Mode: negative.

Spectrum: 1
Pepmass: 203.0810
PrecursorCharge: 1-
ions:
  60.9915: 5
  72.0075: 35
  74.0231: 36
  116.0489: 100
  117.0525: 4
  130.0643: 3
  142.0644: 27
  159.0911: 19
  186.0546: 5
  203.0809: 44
Best ion formula, uncertain: C11H11N2O2-. This spectrum alone may not be enough to confirm it. Much of the strong signal is not assigned to this ion. Retention 295 s. Collision energy 35.

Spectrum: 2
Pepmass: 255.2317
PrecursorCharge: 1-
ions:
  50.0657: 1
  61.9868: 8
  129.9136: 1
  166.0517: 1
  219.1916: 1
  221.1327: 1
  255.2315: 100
Best ion formula, uncertain: C16H31O2-. Retention 301 s. Collision energy 35.

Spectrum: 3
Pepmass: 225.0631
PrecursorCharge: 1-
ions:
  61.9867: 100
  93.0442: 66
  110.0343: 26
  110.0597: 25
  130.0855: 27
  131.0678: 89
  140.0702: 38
Composition C11H10N2NaO2-; not identified further. This ion alone may not settle the call. Much of the strong signal is not assigned to this ion. Retention 301 s. Collision energy 35.

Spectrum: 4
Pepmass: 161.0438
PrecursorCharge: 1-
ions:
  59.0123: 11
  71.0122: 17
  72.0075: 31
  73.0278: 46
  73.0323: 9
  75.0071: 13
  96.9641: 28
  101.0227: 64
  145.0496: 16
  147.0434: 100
Best ion formula, uncertain: C6H9O5-. This scan alone may not settle the call. Much of the strong signal is not assigned to this ion. Retention 304 s. Collision energy 35.

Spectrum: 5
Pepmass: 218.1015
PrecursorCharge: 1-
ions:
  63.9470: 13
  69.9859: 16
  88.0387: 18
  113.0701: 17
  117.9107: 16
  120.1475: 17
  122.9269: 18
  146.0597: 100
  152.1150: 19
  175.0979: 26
Best ion formula, uncertain: C9H16NO5-. This scan alone may not settle the call. The spectrum may be mixed. Retention 304 s. Collision energy 35.

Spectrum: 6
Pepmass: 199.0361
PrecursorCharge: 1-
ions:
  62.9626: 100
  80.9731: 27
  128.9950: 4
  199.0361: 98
Best ion formula, uncertain: C5H12O6P-. Much of the strong signal is not assigned to this ion. Retention 307 s. Collision energy 35.

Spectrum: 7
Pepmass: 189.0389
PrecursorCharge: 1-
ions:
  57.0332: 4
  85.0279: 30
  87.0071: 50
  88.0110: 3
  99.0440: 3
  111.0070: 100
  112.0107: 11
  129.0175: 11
Best ion formula, uncertain: C7H9O6-. This scan alone may not settle the call. Much of the strong signal is not assigned to this ion. Retention 310 s. Collision energy 35.

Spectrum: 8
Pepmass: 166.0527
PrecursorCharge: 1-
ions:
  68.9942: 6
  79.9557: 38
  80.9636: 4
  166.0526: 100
Likely inorganic or metal-containing ion. This scan alone may not settle the call. (p = 0.78). Retention 313 s. Collision energy 35.

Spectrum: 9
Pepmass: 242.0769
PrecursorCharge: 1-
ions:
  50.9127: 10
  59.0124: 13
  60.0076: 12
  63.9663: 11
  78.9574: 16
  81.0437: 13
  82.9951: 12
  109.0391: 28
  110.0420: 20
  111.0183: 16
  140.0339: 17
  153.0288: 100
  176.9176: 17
Composition C9H12N3O5-; not identified further. Much of the strong signal is not assigned to this ion. Retention 316 s. Collision energy 35.

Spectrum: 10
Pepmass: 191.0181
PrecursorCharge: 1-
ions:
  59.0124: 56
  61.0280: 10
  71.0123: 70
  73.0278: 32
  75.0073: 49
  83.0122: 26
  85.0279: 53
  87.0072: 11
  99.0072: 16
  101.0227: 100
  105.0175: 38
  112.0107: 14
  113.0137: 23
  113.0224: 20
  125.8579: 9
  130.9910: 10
Best ion formula, uncertain: C6H7O7-. This scan alone may not settle the call. Much of the strong signal is not assigned to this ion. Retention 319 s. Collision energy 35.

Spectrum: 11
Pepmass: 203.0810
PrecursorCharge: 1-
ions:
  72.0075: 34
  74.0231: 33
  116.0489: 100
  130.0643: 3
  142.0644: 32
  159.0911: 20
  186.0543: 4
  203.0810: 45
Best ion formula, uncertain: C11H11N2O2-. This spectrum alone may not be enough to confirm it. Much of the strong signal is not assigned to this ion. Retention 319 s. Collision energy 35.

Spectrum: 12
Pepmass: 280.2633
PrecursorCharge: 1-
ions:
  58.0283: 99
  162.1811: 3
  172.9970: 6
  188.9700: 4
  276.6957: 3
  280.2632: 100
Best ion formula, uncertain: C18H34NO-. Retention 323 s. Collision energy 35.

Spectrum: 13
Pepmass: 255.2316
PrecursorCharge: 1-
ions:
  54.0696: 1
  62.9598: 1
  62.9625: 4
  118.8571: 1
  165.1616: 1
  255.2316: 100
Best ion formula, uncertain: C16H31O2-. Retention 325 s. Collision energy 35.

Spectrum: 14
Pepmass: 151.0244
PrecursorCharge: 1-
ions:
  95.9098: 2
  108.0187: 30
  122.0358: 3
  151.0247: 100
Best ion formula, uncertain: C4H7O6-. Retention 329 s. Collision energy 35.

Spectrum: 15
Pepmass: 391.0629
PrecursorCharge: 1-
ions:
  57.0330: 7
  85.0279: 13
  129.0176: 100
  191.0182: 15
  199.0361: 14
Candidate ion formulas, none certain: C12H16N4O9P- (score 0.08, explains 92%). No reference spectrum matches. Retention 335 s. Collision energy 35.

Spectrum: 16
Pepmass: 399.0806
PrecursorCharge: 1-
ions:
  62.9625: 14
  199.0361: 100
Possibly a dimer of the ion at 199.0361. Candidate ion formulas, none certain: C21H20O4PS- (score 0.22, explains 63%). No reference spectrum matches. Retention 337 s. Collision energy 35.

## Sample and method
Sample origin: Mus musculus
Mass spectrometer: Thermo Q Exactive Orbitrap
Study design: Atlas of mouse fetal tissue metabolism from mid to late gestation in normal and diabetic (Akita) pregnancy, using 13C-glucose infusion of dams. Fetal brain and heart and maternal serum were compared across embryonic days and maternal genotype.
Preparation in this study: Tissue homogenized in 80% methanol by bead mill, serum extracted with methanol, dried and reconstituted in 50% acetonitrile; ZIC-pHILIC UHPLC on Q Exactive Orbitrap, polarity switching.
Material: maternal serum
Time: embryonic day 12
Genotype: wild type dam
Treatment: 13C-glucose infusion of dam for 3 hours
Health: normal pregnancy (euglycemic)
Title: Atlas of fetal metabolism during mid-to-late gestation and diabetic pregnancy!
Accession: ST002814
